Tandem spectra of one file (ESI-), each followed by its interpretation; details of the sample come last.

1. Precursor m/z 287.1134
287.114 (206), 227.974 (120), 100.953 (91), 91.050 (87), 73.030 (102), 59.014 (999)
Peaks explained: 73.030 C3H5O2-, 59.014 C2H3O2-. Tentative composition C13H19O7-. Estimated probability 0.74. The spectrum may be mixed. Elutes at 3.6 min. CE 30.

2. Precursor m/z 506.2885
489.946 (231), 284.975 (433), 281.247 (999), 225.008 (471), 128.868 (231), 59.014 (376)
Ion formula C24H45NO8P-; adduct and structure open. A better scan would help confirm this. Elutes at 3.6 min. CE 30.

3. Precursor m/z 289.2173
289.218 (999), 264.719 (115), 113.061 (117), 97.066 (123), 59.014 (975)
Peaks explained: 97.066 C6H9O-, 59.014 C2H3O2-. Tentative composition C19H29O2-. Estimated probability 0.54. The spectrum may be mixed. Elutes at 3.6 min. CE 30.

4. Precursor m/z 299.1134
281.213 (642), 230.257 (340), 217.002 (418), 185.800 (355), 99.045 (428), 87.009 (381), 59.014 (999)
Fragments: 99.045 C5H7O2-, 87.009 C3H3O3-, 59.014 C2H3O2-. Tentative composition C14H19O7-. Estimated probability 0.65. The spectrum may be mixed. Elutes at 3.6 min. CE 30.

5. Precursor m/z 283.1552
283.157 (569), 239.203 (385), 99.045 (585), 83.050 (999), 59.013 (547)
Peaks explained: 99.045 C5H7O2-, 83.050 C5H7O-, 59.013 C2H3O2-. Tentative composition C15H23O5-. Estimated probability 0.77. The spectrum may be mixed. Elutes at 3.6 min. CE 30.

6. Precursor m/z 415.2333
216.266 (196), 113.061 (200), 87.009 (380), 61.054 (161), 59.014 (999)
No formula scored well. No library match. The spectrum may be mixed. Elutes at 3.6 min. CE 30.

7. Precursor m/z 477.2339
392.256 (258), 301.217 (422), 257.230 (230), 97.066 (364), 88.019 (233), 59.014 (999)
No formula scored well. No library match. The spectrum may be mixed. Elutes at 3.6 min. CE 30.

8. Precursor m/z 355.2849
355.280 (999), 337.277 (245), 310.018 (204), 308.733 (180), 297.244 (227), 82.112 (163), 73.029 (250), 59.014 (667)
No formula scored well. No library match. The spectrum may be mixed. Elutes at 3.6 min. CE 30.

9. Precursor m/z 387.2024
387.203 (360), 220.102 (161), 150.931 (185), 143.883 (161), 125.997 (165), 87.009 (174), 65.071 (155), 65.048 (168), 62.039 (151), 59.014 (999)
Ion formula C19H31O8-; adduct and structure open. A better scan would help confirm this. Estimated probability 0.98. The spectrum may be mixed. Elutes at 3.6 min. CE 30.

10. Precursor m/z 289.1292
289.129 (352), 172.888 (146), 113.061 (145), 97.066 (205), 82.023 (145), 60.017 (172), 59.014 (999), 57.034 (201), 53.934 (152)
Tentative composition C13H21O7-. Estimated probability 0.82. The spectrum may be mixed. Elutes at 3.6 min. CE 30.

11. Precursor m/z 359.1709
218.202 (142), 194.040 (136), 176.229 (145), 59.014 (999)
Tentative composition C17H27O8-. Estimated probability 0.64. The spectrum may be mixed. Elutes at 3.6 min. CE 30.

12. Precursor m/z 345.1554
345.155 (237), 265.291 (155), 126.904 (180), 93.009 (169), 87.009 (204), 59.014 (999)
Tentative composition C16H25O8-. A better scan would help confirm this. Estimated probability 0.90. The spectrum may be mixed. Elutes at 3.6 min. CE 30.

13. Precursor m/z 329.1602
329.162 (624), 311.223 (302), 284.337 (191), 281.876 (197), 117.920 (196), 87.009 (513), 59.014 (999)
Ion formula C16H25O7-; adduct and structure open. A better scan would help confirm this. Estimated probability 0.93. The spectrum may be mixed. Elutes at 3.6 min. CE 30.

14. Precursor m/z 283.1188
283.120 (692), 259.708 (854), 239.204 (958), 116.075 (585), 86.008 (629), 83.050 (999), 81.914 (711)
Tentative composition C14H19O6-. A better scan would help confirm this. The spectrum may be mixed. Elutes at 3.6 min. CE 30.

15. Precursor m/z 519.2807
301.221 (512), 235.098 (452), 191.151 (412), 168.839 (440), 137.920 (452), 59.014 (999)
Tentative composition C25H43O11-. This ion alone may not settle the call. Elutes at 3.6 min. CE 30.

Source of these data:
Species: Caenorhabditis elegans
MS platform: Thermo Orbitrap ID-X Tribrid
Study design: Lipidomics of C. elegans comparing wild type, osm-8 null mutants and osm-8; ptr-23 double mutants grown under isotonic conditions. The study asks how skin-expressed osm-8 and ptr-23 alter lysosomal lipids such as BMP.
Material: whole worms (day 1 adults)
Medium: NGM plates with OP50, 51 mM NaCl
Time: day 1 adult
Method: negative mode lipidomics, C18
Genotype: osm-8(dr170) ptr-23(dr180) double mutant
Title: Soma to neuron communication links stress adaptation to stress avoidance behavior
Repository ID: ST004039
